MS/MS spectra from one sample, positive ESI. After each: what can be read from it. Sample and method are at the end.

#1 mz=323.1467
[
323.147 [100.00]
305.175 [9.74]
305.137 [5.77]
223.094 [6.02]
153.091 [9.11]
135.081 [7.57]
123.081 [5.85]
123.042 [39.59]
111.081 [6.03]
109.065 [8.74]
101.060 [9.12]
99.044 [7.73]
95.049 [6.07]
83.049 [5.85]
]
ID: Likely formula C15H24O6 ([M+Na]+, ion C15H24NaO6+). Confidence 0.88. Retention time: 173 s.
Peaks: 323.147: C15H24NaO6+ precursor | 305.137: C15H22NaO5+ (H2O lost) | 223.094: C10H16NaO4+ | 153.091: C9H13O2+ | 135.081: C9H11O+ | 123.081: C8H11O+ | 123.042: C5H8NaO2+ | 111.081: C7H11O+ | 109.065: C7H9O+ | 101.060: C5H9O2+ | 99.044: C5H7O2+ | 95.049: C6H7O+ | 83.049: C5H7O+

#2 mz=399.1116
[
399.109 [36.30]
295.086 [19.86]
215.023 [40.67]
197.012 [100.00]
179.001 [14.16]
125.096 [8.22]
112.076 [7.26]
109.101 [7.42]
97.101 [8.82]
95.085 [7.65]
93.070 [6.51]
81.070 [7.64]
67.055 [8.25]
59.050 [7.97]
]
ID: Small ions: 125.096 C8H13O+, 112.076 C6H10NO+, 109.101 C8H13+, 97.101 C7H13+, 95.085 C7H11+, 93.070 C7H9+, 81.070 C6H9+, 67.055 C5H7+, 59.050 C3H7O+. Retention time: 224 s.

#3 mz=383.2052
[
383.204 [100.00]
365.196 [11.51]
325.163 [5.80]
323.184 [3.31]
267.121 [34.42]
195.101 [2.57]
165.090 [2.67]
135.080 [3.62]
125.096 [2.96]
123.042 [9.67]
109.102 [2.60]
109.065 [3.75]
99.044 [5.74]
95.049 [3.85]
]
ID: Likely formula C18H32O7 ([M+Na]+, ion C18H32NaO7+). Confidence 0.78. Retention time: 193 s.
Peaks: 383.204: C18H32NaO7+ precursor | 325.163: C15H26NaO6+ (C3H6O lost) | 323.184: C16H28NaO5+ (C2H4O2 lost) | 267.121: C12H20NaO5+ | 195.101: C11H15O3+ | 165.090: C10H13O2+ | 135.080: C9H11O+ | 125.096: C8H13O+ | 123.042: C5H8NaO2+ | 109.102: C8H13+ | 109.065: C7H9O+ | 99.044: C5H7O2+ | 95.049: C6H7O+

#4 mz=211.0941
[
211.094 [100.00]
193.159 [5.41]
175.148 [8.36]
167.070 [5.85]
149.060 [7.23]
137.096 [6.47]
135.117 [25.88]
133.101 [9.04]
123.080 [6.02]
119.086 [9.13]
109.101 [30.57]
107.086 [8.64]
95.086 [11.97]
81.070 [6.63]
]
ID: Likely formula C9H16O4 ([M+Na]+, ion C9H16NaO4+). Confidence 0.84. Retention time: 175 s.
Ranked candidates for C9H16O4 [M+Na]+: Azelaic acid, O=C(O)CCCCCCCC(=O)O 11% | 4,6-dihydroxy-3,5,7-trimethyloxepan-2-one, CC1OC(=O)C(C)C(O)C(C)C1O 4% | not listed 85%
Peaks: 211.094: C9H16NaO4+ precursor | 137.096: C9H13O+ (H3NaO3 lost) | 123.080: C8H11O+ (CH5NaO3 lost) | 119.086: C9H11+ (H5NaO4 lost) | 109.101: C8H13+ | 107.086: C8H11+ | 95.086: C7H11+ | 81.070: C6H9+

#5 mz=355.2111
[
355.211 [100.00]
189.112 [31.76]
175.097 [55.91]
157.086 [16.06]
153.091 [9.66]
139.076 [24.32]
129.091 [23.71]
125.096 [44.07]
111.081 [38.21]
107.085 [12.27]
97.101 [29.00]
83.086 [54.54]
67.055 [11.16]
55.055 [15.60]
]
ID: Tentative composition C19H31O6+. Confidence 0.88. Retention time: 218 s.
Peaks: 355.211: C19H31O6+ precursor | 189.112: C9H17O4+ | 175.097: C8H15O4+ | 157.086: C8H13O3+ | 153.091: C9H13O2+ | 139.076: C8H11O2+ | 129.091: C7H13O2+ | 125.096: C8H13O+ | 111.081: C7H11O+ | 107.085: C8H11+ | 97.101: C7H13+ | 83.086: C6H11+ | 67.055: C5H7+ | 55.055: C4H7+

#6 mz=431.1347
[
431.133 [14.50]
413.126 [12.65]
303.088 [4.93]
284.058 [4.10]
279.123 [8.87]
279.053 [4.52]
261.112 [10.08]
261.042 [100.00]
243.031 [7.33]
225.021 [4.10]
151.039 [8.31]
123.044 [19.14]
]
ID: Ranked ion formulas (unconfirmed): C23H19N4O5+ (score 0.82, explains 88%). Assuming C23H19N4O5+: fragments: 413.126 C23H17N4O4+, 303.088 C17H11N4O2+, 151.039 C8H7O3+, 123.044 C7H7O2+. Retention time: 176 s.

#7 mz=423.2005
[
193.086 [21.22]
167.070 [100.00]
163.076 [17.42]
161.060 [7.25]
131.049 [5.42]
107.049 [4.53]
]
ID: Tentatively 5,5'-Dimethoxysecoisolariciresinol, COc1cc(CC(CO)C(CO)Cc2cc(OC)c(O)c(OC)c2)cc(OC)c1O (C22H30O8, [M+H]+). Class: Dibenzylbutane lignans. Confidence 0.56. Retention time: 172 s.
Ranked candidates for C22H30O8 [M+H]+: 5,5'-Dimethoxysecoisolariciresinol, COc1cc(CC(CO)C(CO)Cc2cc(OC)c(O)c(OC)c2)cc(OC)c1O 56% | COc1cc(CC(O)C(O)CC(O)CCc2cc(OC)c(O)c(OC)c2)ccc1O 4% | not listed 40%
Peaks: 193.086: C11H13O3+ | 167.070: C9H11O3+ | 163.076: C10H11O2+ | 161.060: C10H9O2+ | 131.049: C9H7O+ | 107.049: C7H7O+

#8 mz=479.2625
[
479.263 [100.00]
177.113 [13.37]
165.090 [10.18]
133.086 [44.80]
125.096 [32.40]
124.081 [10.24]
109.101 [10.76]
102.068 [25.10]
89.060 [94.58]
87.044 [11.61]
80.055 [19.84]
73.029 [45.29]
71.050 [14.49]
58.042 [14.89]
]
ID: Tentative composition C24H40NaO8+. This scan alone may not settle the call. Confidence 0.58. Retention time: 217 s.
Peaks: 479.263: C24H40NaO8+ precursor | 177.113: C8H17O4+ | 165.090: C10H13O2+ | 133.086: C6H13O3+ | 125.096: C8H13O+ | 109.101: C8H13+ | 89.060: C4H9O2+ | 87.044: C4H7O2+ | 73.029: C3H5O2+ | 71.050: C4H7O+

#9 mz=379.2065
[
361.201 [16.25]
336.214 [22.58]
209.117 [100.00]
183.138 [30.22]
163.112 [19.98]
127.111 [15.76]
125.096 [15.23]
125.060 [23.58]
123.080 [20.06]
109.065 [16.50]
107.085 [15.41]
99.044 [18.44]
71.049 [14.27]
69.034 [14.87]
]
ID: Ranked ion formulas (unconfirmed): C18H36O4PS+ (score 0.46, explains 77%). Small ions: 163.112 C11H15O+, 127.111 C8H15O+, 125.096 C8H13O+, 125.060 C7H9O2+, 123.080 C8H11O+, 109.065 C7H9O+, 107.085 C8H11+, 99.044 C5H7O2+, 71.049 C4H7O+, 69.034 C4H5O+. Retention time: 194 s.

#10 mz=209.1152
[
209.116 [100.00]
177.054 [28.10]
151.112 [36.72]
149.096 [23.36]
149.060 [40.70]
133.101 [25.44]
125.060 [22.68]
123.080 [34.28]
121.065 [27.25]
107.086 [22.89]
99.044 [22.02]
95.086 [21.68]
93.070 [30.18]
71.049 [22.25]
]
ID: Tentative composition C10H18NaO3+. The call may need more than this one scan. Confidence 0.72. Retention time: 200 s.
Peaks: 209.116: C10H18NaO3+ precursor | 151.112: C10H15O+ (H3NaO2 lost) | 149.096: C10H13O+ (H5NaO2 lost) | 133.101: C10H13+ (H5NaO3 lost) | 125.060: C7H9O2+ (C3H9NaO lost) | 123.080: C8H11O+ (C2H7NaO2 lost) | 121.065: C8H9O+ (C2H9NaO2 lost) | 107.086: C8H11+ | 99.044: C5H7O2+ | 95.086: C7H11+ | 93.070: C7H9+ | 71.049: C4H7O+

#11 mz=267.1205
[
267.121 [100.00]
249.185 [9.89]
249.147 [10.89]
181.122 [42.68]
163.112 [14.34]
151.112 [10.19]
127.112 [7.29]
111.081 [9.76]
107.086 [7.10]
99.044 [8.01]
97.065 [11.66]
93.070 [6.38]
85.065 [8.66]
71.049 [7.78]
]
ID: Likely formula C12H20O5 ([M+Na]+, ion C12H20NaO5+). This scan alone may not settle the call. Confidence 0.80. Retention time: 182 s.
Peaks: 267.121: C12H20NaO5+ precursor | 181.122: C11H17O2+ (CH3NaO3 lost) | 163.112: C11H15O+ | 151.112: C10H15O+ | 127.112: C8H15O+ | 111.081: C7H11O+ | 107.086: C8H11+ | 99.044: C5H7O2+ | 97.065: C6H9O+ | 93.070: C7H9+ | 85.065: C5H9O+ | 71.049: C4H7O+

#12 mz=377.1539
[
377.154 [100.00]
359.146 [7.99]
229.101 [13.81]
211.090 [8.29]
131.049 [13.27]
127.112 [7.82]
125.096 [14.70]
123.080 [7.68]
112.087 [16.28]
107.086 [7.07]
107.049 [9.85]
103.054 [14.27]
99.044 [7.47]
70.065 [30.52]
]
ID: Small ions: 127.112 C8H15O+, 125.096 C8H13O+, 123.080 C8H11O+, 112.087 C5H10N3+, 107.086 C8H11+, 107.049 C7H7O+, 103.054 C8H7+, 99.044 C5H7O2+, 70.065 C4H8N+. Possible markers: 70.065 (proline immonium). Retention time: 191 s.

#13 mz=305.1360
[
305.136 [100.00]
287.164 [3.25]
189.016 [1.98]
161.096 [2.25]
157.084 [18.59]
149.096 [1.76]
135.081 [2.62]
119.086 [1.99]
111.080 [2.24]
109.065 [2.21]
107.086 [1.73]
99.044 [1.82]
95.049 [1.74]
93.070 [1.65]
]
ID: Likely formula C15H22O5 ([M+Na]+, ion C15H22NaO5+). Confidence 0.76. Retention time: 187 s.
Peaks: 305.136: C15H22NaO5+ precursor | 189.016: C8H6NaO4+ | 161.096: C11H13O+ | 157.084: C6H14NaO3+ | 149.096: C10H13O+ | 135.081: C9H11O+ | 119.086: C9H11+ | 111.080: C7H11O+ | 109.065: C7H9O+ | 107.086: C8H11+ | 99.044: C5H7O2+ | 95.049: C6H7O+ | 93.070: C7H9+

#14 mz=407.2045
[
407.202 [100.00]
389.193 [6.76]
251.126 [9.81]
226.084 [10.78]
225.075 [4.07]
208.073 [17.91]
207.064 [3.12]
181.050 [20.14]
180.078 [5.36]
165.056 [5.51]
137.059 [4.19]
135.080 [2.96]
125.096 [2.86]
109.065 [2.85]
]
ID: Likely formula C20H32O7 ([M+Na]+, ion C20H32NaO7+). Confidence 0.79. Retention time: 195 s.
Peaks: 407.202: C20H32NaO7+ precursor | 389.193: C20H30NaO6+ (H2O lost) | 251.126: C12H20NaO4+ | 226.084: C11H14O5+• | 208.073: C11H12O4+• | 181.050: C9H9O4+ | 180.078: C10H12O3+• | 137.059: C8H9O2+ | 135.080: C9H11O+ | 125.096: C8H13O+ | 109.065: C7H9O+

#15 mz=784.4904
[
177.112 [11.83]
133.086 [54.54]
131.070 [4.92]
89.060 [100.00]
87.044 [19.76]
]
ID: [M+NH4]+ of C34H70O18, probably HO-PEG17-OH, OCCOCCOCCOCCOCCOCCOCCOCCOCCOCCOCCOCCOCCOCCOCCOCCOCCO. Class: Organooxygen compounds. Confidence 0.87. Retention time: 181 s.
Ranked candidates for C34H70O18 [M+NH4]+: HO-PEG17-OH, OCCOCCOCCOCCOCCOCCOCCOCCOCCOCCOCCOCCOCCOCCOCCOCCOCCO 87% | not listed 13%
Peaks: 177.112: C8H17O4+ | 133.086: C6H13O3+ | 131.070: C6H11O3+ | 89.060: C4H9O2+ | 87.044: C4H7O2+

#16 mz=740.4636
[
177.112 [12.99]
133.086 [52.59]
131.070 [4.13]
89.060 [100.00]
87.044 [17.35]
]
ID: [M+NH4]+ of C32H66O17, probably HO-PEG16-OH, OCCOCCOCCOCCOCCOCCOCCOCCOCCOCCOCCOCCOCCOCCOCCOCCO. Class: Organooxygen compounds. Confidence 0.84. Retention time: 177 s.
Ranked candidates for C32H66O17 [M+NH4]+: HO-PEG16-OH, OCCOCCOCCOCCOCCOCCOCCOCCOCCOCCOCCOCCOCCOCCOCCOCCO 84% | not listed 16%
Peaks: 177.112: C8H17O4+ | 133.086: C6H13O3+ | 131.070: C6H11O3+ | 89.060: C4H9O2+ | 87.044: C4H7O2+

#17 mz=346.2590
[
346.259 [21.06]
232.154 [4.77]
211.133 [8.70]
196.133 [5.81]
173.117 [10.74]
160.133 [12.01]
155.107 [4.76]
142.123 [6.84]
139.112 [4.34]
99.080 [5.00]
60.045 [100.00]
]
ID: Tentative composition C18H36NO5+. This scan alone may not settle the call. Confidence 0.83. Retention time: 202 s.
Peaks: 346.259: C18H36NO5+ precursor | 232.154: C11H22NO4+ | 173.117: C9H17O3+ | 160.133: C8H18NO2+ | 155.107: C9H15O2+ | 139.112: C9H15O+ | 99.080: C6H11O+

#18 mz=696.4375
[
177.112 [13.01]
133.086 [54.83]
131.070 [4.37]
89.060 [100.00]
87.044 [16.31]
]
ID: [M+NH4]+ of C30H62O16, probably HO-PEG15-OH, OCCOCCOCCOCCOCCOCCOCCOCCOCCOCCOCCOCCOCCOCCOCCO. Confidence 0.89. Retention time: 174 s.
Ranked candidates for C30H62O16 [M+NH4]+: HO-PEG15-OH, OCCOCCOCCOCCOCCOCCOCCOCCOCCOCCOCCOCCOCCOCCOCCO 89% | not listed 11%
Peaks: 177.112: C8H17O4+ | 133.086: C6H13O3+ | 131.070: C6H11O3+ | 89.060: C4H9O2+ | 87.044: C4H7O2+

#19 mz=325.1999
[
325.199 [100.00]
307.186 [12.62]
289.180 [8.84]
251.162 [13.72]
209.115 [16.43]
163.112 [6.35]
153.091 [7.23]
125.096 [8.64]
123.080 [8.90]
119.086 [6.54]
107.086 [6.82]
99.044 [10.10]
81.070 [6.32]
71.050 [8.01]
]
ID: Ion formula C18H29O5+; adduct and structure open. Confidence 0.93. Retention time: 198 s.
Peaks: 325.199: C18H29O5+ precursor | 289.180: C18H25O3+ (2 H2O lost) | 163.112: C11H15O+ | 153.091: C9H13O2+ | 125.096: C8H13O+ | 123.080: C8H11O+ | 119.086: C9H11+ | 107.086: C8H11+ | 99.044: C5H7O2+ | 81.070: C6H9+ | 71.050: C4H7O+

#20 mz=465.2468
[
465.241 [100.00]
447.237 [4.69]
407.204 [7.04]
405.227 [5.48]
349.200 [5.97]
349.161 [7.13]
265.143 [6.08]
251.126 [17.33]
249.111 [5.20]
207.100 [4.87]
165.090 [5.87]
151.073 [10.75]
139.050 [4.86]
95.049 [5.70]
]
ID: Precursor loses H2O to 447.237. Small ions: 139.050 C6H7N2O2+, 95.049 C6H7O+. Retention time: 213 s.

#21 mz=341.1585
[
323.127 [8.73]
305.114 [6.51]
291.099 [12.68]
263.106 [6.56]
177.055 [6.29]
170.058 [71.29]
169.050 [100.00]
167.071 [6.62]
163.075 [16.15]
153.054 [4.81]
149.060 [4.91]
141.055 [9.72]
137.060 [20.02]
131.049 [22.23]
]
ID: Ranked ion formulas (unconfirmed): C17H25O7+ (score 0.18, explains 70%). Small ions: 169.050 C8H9O4+, 141.055 C7H9O3+, 137.060 C8H9O2+. Retention time: 182 s.

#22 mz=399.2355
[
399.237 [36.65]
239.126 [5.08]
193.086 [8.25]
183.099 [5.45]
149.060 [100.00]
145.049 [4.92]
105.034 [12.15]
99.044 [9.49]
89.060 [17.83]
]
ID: Likely formula C19H36O7 ([M+Na]+, ion C19H36NaO7+). This scan alone may not settle the call. Confidence 0.82. Retention time: 219 s.
Peaks: 399.237: C19H36NaO7+ precursor | 239.126: C11H20NaO4+ | 193.086: C11H13O3+ | 183.099: C8H16NaO3+ | 149.060: C9H9O2+ | 145.049: C6H9O4+ | 105.034: C7H5O+ | 99.044: C5H7O2+ | 89.060: C4H9O2+

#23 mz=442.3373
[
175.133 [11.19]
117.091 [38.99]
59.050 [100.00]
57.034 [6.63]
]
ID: [M+NH4]+ of C21H44O8, probably PPG (7), CC(O)COC(C)COC(C)COC(C)COC(C)COC(C)COC(C)CO. Class: Organooxygen compounds. Confidence 0.86. Retention time: 223 s.
Ranked candidates for C21H44O8 [M+NH4]+: PPG (7), CC(O)COC(C)COC(C)COC(C)COC(C)COC(C)COC(C)CO 86% | CC(O)COCC(C)OCC(C)OCC(C)OCC(C)OCC(C)OCC(C)O 3% | not listed 11%
Peaks: 175.133: C9H19O3+ | 117.091: C6H13O2+ | 59.050: C3H7O+ | 57.034: C3H5O+

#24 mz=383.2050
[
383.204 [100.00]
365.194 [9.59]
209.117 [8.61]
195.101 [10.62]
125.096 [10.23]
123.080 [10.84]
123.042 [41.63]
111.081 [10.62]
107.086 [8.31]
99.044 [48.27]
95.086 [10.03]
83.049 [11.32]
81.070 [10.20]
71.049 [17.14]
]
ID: Tentative composition C18H32NaO7+. Another ion of the same compound would help confirm this. Confidence 0.81. Retention time: 215 s.
Peaks: 383.204: C18H32NaO7+ precursor | 365.194: C18H30NaO6+ (H2O lost) | 209.117: C12H17O3+ | 195.101: C11H15O3+ | 125.096: C8H13O+ | 123.080: C8H11O+ | 123.042: C5H8NaO2+ | 111.081: C7H11O+ | 107.086: C8H11+ | 99.044: C5H7O2+ | 95.086: C7H11+ | 83.049: C5H7O+ | 81.070: C6H9+ | 71.049: C4H7O+

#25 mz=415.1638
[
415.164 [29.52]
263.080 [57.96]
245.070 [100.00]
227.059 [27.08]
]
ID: Ranked ion formulas (unconfirmed): C21H29NaO5P+ (score 0.13, explains 97%). Retention time: 176 s.

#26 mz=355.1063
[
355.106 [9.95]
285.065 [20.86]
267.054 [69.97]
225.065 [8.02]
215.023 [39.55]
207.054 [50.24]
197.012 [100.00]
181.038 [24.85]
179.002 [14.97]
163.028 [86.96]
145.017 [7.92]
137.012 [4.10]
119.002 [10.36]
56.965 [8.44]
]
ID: Reads as metal adduct ion. Confidence 0.88. Retention time: 185 s.

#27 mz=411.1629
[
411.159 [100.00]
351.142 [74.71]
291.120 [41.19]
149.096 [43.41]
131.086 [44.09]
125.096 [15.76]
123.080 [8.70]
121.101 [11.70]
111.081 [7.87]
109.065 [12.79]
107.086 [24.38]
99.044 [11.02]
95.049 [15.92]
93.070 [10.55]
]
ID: Ranked ion formulas (unconfirmed): C24H27O4S+ (score 0.16, explains 93%); C18H28NaO9+ (score 0.15, explains 97%). Precursor loses C2H4O2 to 351.142. Small ions: 149.096 C10H13O+, 131.086 C10H11+, 125.096 C8H13O+, 123.080 C8H11O+, 121.101 C9H13+, 111.081 C7H11O+, 109.065 C7H9O+, 107.086 C8H11+, 99.044 C5H7O2+, 95.049 C6H7O+, 93.070 C7H9+. Retention time: 216 s.

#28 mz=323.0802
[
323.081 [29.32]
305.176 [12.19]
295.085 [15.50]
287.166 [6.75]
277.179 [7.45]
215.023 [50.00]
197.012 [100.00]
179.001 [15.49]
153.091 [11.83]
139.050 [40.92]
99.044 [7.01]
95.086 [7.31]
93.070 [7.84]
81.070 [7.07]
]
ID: Reads as metal adduct ion. This scan alone may not settle the call. Confidence 0.69. Retention time: 219 s.

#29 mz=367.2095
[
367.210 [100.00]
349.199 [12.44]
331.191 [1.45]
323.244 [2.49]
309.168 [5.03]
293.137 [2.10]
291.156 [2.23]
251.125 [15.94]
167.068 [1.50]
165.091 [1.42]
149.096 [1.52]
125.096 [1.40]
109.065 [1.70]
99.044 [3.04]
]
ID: Likely magnesium adduct ion: MgC16H36O5Cl+. Confidence 0.67. Retention time: 193 s.

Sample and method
Source: Homo sapiens
Instrument: Q Exactive
Sample metadata: treatment: bacteriophage therapy with antibiotics; method: C18 reverse phase, positive ESI, Q Exactive; time: day 1; clinical group: Staphylococcus aureus device infection; material: skin swab; extract: ethanol-water (1:1)
Dataset: Bacteriophage
Keywords: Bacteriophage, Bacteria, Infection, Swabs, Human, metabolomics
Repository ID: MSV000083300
